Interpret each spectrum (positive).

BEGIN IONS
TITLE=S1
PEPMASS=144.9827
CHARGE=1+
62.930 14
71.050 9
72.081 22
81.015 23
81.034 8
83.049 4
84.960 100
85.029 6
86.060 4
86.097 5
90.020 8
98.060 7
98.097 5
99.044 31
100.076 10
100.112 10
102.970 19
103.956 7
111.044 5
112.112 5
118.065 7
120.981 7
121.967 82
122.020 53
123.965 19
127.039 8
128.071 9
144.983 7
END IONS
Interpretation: No annotation. Elutes at 0.2 min.

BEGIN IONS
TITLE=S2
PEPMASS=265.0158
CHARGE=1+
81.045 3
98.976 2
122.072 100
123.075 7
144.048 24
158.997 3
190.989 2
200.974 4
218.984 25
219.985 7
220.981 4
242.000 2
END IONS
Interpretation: Reads as inorganic or metal-containing ion. This scan alone may not settle the call. Confidence 0.78. Elutes at 0.2 min.

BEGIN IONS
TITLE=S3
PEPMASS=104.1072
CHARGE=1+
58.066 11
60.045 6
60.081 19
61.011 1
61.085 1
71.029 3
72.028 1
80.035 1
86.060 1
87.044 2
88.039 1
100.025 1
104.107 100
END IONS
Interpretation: Likely Choline, C[N+](C)(C)CCO (C5H14NO, [M]+). Class: Organonitrogen compounds. Confidence 0.83. Elutes at 0.3 min.
Fragment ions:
104.107 C5H14NO+ precursor
60.081 C3H10N+ protonated trimethylamine
60.045 C2H6NO+ (loss of C3H8)
58.066 C3H8N+ dimethyliminium
Candidates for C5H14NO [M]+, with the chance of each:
Choline, C[N+](C)(C)CCO (0.83)
something else (0.17)

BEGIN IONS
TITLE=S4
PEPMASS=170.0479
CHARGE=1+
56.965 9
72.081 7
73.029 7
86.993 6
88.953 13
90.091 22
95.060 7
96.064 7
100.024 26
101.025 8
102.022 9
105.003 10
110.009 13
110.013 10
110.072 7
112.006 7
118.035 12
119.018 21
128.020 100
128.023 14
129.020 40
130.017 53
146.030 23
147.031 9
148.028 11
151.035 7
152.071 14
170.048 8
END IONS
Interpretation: Tentative composition C4H12NO4S+. This spectrum alone may not be enough to confirm it. Some main peaks are unassigned, so the spectrum may be mixed. Elutes at 0.3 min.

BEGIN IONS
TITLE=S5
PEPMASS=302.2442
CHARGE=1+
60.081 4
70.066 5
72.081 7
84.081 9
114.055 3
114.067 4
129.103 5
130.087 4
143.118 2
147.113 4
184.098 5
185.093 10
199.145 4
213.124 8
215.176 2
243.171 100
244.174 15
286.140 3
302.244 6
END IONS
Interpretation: Ranked ion formulas (unconfirmed): C15H32N3O3+, score 0.17. Mass differences fit C3H9N to 243.171. Low-mass fragments fit 129.103 C6H13N2O+, 84.081 C5H10N+, 72.081 C4H10N+. Elutes at 0.3 min.

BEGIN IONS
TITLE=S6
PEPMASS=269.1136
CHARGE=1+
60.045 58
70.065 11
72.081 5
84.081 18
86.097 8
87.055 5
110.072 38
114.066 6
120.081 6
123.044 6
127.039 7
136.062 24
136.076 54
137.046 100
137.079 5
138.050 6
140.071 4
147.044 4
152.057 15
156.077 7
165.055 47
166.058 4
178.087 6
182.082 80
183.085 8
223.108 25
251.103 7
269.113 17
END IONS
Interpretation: Tentatively Ser-Tyr, NC(CO)C(=O)NC(Cc1ccc(O)cc1)C(=O)O or a related isomer (C12H16N2O5, [M+H]+). Class: Carboxylic acids and derivatives. Confidence 0.67. Elutes at 0.4 min.
Fragment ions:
269.113 C12H17N2O5+ precursor
251.103 C12H15N2O4+ (loss of H2O)
223.108 C11H15N2O3+ (loss of CH2O2)
182.082 C9H12NO3+ (loss of C3H5NO2)
178.087 C10H12NO2+ (loss of C2H5NO3)
165.055 C9H9O3+ (loss of C3H8N2O2)
147.044 C9H7O2+ (loss of C3H10N2O3)
140.071 C7H10NO2+ (loss of C5H7NO3)
136.076 C8H10NO+ (loss of C4H7NO4)
127.039 C6H7O3+ (loss of C6H10N2O2)
123.044 C7H7O2+ (loss of C5H10N2O3)
120.081 C8H10N+ (loss of C4H7NO5)
87.055 C3H7N2O+ (loss of C9H10O4)
86.097 C5H12N+ (loss of C7H5NO5)
84.081 C5H10N+ (loss of C7H7NO5)
72.081 C4H10N+ (loss of C8H7NO5)
70.065 C4H8N+ (loss of C8H9NO5)
60.045 C2H6NO+
Candidates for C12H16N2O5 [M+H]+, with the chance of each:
Ser-Tyr, NC(CO)C(=O)NC(Cc1ccc(O)cc1)C(=O)O (0.67)
something else (0.33)

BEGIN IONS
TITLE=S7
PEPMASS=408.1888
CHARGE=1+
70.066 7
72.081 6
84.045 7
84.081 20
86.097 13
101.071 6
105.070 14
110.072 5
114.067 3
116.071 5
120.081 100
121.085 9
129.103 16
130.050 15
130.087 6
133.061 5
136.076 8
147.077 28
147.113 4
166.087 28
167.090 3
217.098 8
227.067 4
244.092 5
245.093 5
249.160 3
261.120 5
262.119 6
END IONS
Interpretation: [M+H]+ of C18H25N5O6; probably Phe-Asn-Gln, NC(=O)CCC(NC(=O)C(CC(N)=O)NC(=O)C(N)Cc1ccccc1)C(=O)O or a near isomer. Class: Polypeptides. Confidence 0.74. Elutes at 0.5 min.
Fragment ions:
262.119 C13H16N3O3+ (loss of C5H10N2O3)
261.120 C9H17N4O5+ (loss of C9H9NO)
245.093 C13H13N2O3+ (loss of C5H13N3O3)
227.067 C9H11N2O5+ (loss of C9H15N3O)
217.098 C12H13N2O2+ (loss of C6H13N3O4)
166.087 C9H12NO2+
147.077 C5H11N2O3+
136.076 C8H10NO+
133.061 C4H9N2O3+
130.087 C6H12NO2+
130.050 C5H8NO3+
129.103 C6H13N2O+
120.081 C8H10N+
116.071 C5H10NO2+
110.072 C5H8N3+
105.070 C8H9+
101.071 C4H9N2O+
86.097 C5H12N+
84.081 C5H10N+
84.045 C4H6NO+
72.081 C4H10N+
70.066 C4H8N+
Candidates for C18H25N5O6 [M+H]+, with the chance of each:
Phe-Asn-Gln, NC(=O)CCC(NC(=O)C(CC(N)=O)NC(=O)C(N)Cc1ccccc1)C(=O)O (0.74)
something else (0.26)

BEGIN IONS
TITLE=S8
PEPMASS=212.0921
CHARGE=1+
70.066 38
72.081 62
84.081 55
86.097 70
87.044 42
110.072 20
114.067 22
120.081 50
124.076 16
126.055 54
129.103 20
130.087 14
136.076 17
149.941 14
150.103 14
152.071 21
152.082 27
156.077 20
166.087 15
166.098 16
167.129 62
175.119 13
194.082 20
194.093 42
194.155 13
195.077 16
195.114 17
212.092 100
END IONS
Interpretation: Tentative composition C10H14NO4+. Confidence 0.69. Elutes at 0.5 min.
Fragment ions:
212.092 C10H14NO4+ precursor
194.082 C10H12NO3+ (loss of H2O)
166.087 C9H12NO2+ (loss of CH2O2)
152.071 C8H10NO2+ (loss of C2H4O2)
136.076 C8H10NO+ (loss of C2H4O3)
130.087 C6H12NO2+ (loss of C4H2O2)
126.055 C6H8NO2+ (loss of C4H6O2)
124.076 C7H10NO+ (loss of C3H4O3)
120.081 C8H10N+ (loss of C2H4O4)
87.044 C4H7O2+ (loss of C6H7NO2)
84.081 C5H10N+ (loss of C5H4O4)
72.081 C4H10N+ (loss of C6H4O4)
70.066 C4H8N+ (loss of C6H6O4)

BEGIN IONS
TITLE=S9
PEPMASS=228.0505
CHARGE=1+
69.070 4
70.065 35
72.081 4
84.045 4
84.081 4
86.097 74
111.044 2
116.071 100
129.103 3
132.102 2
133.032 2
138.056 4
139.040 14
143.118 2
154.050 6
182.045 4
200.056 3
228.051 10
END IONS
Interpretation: Composition C9H10NO6+; not identified further. Elutes at 0.7 min.

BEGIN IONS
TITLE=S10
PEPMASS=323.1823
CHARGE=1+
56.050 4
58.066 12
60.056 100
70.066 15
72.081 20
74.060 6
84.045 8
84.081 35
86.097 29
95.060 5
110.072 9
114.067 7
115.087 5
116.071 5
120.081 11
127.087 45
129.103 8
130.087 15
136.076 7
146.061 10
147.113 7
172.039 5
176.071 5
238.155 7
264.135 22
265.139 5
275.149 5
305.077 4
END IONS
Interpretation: Low-mass fragments fit 147.113 C6H15N2O2+, 130.087 C6H12NO2+, 129.103 C6H13N2O+, 127.087 C6H11N2O+, 120.081 C8H10N+, 116.071 C5H10NO2+, 114.067 C4H8N3O+, 110.072 C5H8N3+, 95.060 C5H7N2+, 86.097 C5H12N+, 84.081 C5H10N+, 84.045 C4H6NO+, 74.060 C3H8NO+, 72.081 C4H10N+, 70.066 C4H8N+, 58.066 C3H8N+. Often a marker: 86.097 (leucine or isoleucine immonium), 84.081 (lysine or pipecolate immonium), 70.066 (proline immonium); isomers are possible. Elutes at 0.7 min.

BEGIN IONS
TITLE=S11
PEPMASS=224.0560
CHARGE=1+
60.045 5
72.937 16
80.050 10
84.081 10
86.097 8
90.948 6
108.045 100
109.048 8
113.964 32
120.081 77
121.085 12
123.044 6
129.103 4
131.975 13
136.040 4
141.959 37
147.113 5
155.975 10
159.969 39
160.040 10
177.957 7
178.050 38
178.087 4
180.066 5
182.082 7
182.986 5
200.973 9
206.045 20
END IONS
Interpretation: Likely formula C10H9NO5 ([M+H]+, ion C10H10NO5+). Confidence 0.82. Elutes at 0.7 min.
Fragment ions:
206.045 C10H8NO4+ (loss of H2O)
180.066 C9H10NO3+ (loss of CO2)
178.050 C9H8NO3+ (loss of CH2O2)
160.040 C9H6NO2+ (loss of CH2O2 + H2O)
136.040 C7H6NO2+ (loss of C3H4O3)
123.044 C7H7O2+ (loss of C3H3NO3)
108.045 C6H6NO+ (loss of C4H4O4)
80.050 C5H6N+ (loss of C5H4O5)
60.045 C2H6NO+ (loss of C8H4O4)

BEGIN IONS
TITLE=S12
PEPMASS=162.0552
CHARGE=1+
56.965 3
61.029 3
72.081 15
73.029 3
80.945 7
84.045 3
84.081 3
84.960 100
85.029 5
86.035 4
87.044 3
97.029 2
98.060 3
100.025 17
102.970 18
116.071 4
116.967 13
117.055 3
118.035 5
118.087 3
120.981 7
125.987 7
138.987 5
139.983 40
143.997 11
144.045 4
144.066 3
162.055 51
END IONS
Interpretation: Tentative composition C9H8NO2+. This spectrum alone may not be enough to confirm it. Some main peaks are unassigned, so the spectrum may be mixed. Elutes at 0.7 min.

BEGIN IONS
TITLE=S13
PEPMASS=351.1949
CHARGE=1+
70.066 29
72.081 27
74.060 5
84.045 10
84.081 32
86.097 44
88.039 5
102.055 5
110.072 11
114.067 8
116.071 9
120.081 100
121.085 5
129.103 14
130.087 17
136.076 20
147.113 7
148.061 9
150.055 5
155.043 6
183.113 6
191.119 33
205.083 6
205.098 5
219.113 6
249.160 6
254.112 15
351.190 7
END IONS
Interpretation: Low-mass fragments fit 148.061 C5H10NO4+, 147.113 C6H15N2O2+, 136.076 C8H10NO+, 130.087 C6H12NO2+, 129.103 C6H13N2O+, 120.081 C8H10N+, 116.071 C5H10NO2+, 114.067 C4H8N3O+, 110.072 C5H8N3+, 102.055 C4H8NO2+, 86.097 C5H12N+, 84.081 C5H10N+, 84.045 C4H6NO+, 72.081 C4H10N+, 70.066 C4H8N+. Often a marker: 136.076 (tyrosine immonium), 120.081 (phenylalanine immonium), 86.097 (leucine or isoleucine immonium); isomers are possible. Elutes at 0.8 min.

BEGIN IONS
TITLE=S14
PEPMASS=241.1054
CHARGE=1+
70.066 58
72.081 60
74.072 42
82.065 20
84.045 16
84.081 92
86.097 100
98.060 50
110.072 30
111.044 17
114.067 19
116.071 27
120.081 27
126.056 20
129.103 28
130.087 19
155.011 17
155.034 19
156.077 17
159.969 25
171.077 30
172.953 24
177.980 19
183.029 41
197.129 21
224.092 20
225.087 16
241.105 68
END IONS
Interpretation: Low-mass fragments fit 171.077 C7H11N2O3+, 156.077 C6H10N3O2+, 130.087 C6H12NO2+, 129.103 C6H13N2O+, 120.081 C8H10N+, 116.071 C5H10NO2+, 114.067 C4H8N3O+, 111.044 C6H7O2+, 110.072 C5H8N3+, 98.060 C5H8NO+, 86.097 C5H12N+, 84.081 C5H10N+, 84.045 C4H6NO+, 82.065 C5H8N+, 74.072 C2H8N3+, 72.081 C4H10N+, 70.066 C4H8N+. Often a marker: 120.081 (phenylalanine immonium), 110.072 (histidine immonium), 86.097 (leucine or isoleucine immonium); isomers are possible. Elutes at 0.9 min.

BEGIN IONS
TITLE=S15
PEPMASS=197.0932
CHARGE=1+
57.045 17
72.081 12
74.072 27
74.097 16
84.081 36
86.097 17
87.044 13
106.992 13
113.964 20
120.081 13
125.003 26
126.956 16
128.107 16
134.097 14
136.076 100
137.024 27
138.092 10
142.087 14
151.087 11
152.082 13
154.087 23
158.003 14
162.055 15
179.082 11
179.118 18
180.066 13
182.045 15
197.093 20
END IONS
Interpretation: Likely formula C9H12N2O3 ([M+H]+, ion C9H13N2O3+). Confidence 0.81. Elutes at 1.0 min.
Fragment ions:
197.093 C9H13N2O3+ precursor
180.066 C9H10NO3+ (loss of NH3)
179.082 C9H11N2O2+ (loss of H2O)
162.055 C9H8NO2+ (loss of H2O + NH3)
154.087 C8H12NO2+ (loss of HNCO)
151.087 C8H11N2O+ (loss of CH2O2)
142.087 C7H12NO2+ (loss of C2HNO)
138.092 C8H12NO+ (loss of CHNO2)
137.024 C7H5O3+ (loss of C2H8N2)
136.076 C8H10NO+ (loss of CH3NO2)
120.081 C8H10N+ (loss of CH3NO3)
87.044 C4H7O2+ (loss of C5H6N2O)
84.081 C5H10N+ (loss of C4H3NO3)
72.081 C4H10N+ (loss of C5H3NO3)
57.045 C2H5N2+ (loss of C7H8O3)

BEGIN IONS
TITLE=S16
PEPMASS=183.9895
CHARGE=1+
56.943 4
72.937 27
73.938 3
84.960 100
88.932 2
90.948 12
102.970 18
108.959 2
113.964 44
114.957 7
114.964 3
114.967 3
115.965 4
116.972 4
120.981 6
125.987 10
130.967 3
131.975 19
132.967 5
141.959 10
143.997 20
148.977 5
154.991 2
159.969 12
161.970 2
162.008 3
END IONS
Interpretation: Reads as inorganic or metal-containing ion. Confidence 0.80. Elutes at 1.0 min.

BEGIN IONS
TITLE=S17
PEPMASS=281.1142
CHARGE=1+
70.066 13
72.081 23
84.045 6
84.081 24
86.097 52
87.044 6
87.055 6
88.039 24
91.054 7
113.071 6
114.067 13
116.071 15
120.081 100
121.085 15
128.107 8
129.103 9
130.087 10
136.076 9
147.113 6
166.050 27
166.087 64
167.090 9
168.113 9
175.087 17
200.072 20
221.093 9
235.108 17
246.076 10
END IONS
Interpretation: [M+H]+ of C13H16N2O5; probably Asp-Phe, NC(CC(=O)O)C(=O)NC(Cc1ccccc1)C(=O)O or a near isomer. Confidence 0.81. Elutes at 1.1 min.
Fragment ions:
246.076 C13H12NO4+ (loss of H2O + NH3)
235.108 C12H15N2O3+ (loss of CH2O2)
221.093 C11H13N2O3+ (loss of C2H4O2)
200.072 C12H10NO2+ (loss of CH7NO3)
175.087 C10H11N2O+ (loss of C3H6O4)
166.087 C9H12NO2+ (loss of C4H5NO3)
166.050 C8H8NO3+ (loss of C5H9NO2)
136.076 C8H10NO+ (loss of C5H7NO4)
130.087 C6H12NO2+ (loss of C7H5NO3)
129.103 C6H13N2O+ (loss of C7H4O4)
128.107 C7H14NO+ (loss of C6H3NO4)
120.081 C8H10N+ (loss of C5H7NO5)
116.071 C5H10NO2+ (loss of C8H7NO3)
113.071 C5H9N2O+ (loss of C8H8O4)
91.054 C7H7+ (loss of C6H10N2O5)
88.039 C3H6NO2+ (loss of C10H11NO3)
87.055 C3H7N2O+ (loss of C10H10O4)
87.044 C4H7O2+ (loss of C9H10N2O3)
86.097 C5H12N+ (loss of C8H5NO5)
84.081 C5H10N+ (loss of C8H7NO5)
84.045 C4H6NO+ (loss of C9H11NO4)
72.081 C4H10N+
70.066 C4H8N+
Candidates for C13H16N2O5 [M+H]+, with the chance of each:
Asp-Phe, NC(CC(=O)O)C(=O)NC(Cc1ccccc1)C(=O)O (0.81)
something else (0.19)

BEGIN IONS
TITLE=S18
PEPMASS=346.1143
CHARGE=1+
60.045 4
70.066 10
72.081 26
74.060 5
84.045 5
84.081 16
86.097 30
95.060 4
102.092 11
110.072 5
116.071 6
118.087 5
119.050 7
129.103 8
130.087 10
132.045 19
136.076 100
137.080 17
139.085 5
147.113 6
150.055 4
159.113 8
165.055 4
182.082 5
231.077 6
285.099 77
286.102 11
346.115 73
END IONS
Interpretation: Ranked ion formulas (unconfirmed): C11H22N3NaO6P+, score 0.20. Low-mass fragments fit 159.113 C7H15N2O2+, 136.076 C8H10NO+, 130.087 C6H12NO2+, 129.103 C6H13N2O+, 116.071 C5H10NO2+, 110.072 C5H8N3+, 102.092 C5H12NO+, 86.097 C5H12N+, 84.081 C5H10N+, 84.045 C4H6NO+, 74.060 C3H8NO+, 72.081 C4H10N+, 70.066 C4H8N+. Often a marker: 136.076 (tyrosine immonium), 86.097 (leucine or isoleucine immonium), 84.081 (lysine or pipecolate immonium); isomers are possible. Elutes at 1.1 min.

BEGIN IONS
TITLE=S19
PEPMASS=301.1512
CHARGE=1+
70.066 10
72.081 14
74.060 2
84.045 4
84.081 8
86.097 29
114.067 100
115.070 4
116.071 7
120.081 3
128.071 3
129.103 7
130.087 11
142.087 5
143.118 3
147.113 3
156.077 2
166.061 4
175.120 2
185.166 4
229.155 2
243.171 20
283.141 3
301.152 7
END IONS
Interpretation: Likely formula C12H20N4O5 ([M+H]+, ion C12H21N4O5+). Confidence 0.84. Elutes at 1.1 min.
Fragment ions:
301.152 C12H21N4O5+ precursor
166.061 C7H8N3O2+ (loss of C5H13NO3)
142.087 C7H12NO2+ (loss of C5H9N3O3)
130.087 C6H12NO2+ (loss of C6H9N3O3)
129.103 C6H13N2O+ (loss of C6H8N2O4)
114.067 C4H8N3O+ (loss of C8H13NO4)
86.097 C5H12N+
84.081 C5H10N+
72.081 C4H10N+
70.066 C4H8N+

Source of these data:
Sample origin: Mus musculus
Mass spectrometer: Q-Exactive
Preparation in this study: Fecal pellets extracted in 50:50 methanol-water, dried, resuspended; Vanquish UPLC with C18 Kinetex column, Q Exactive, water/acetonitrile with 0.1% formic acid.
Material: feces
Title: assorted dataset
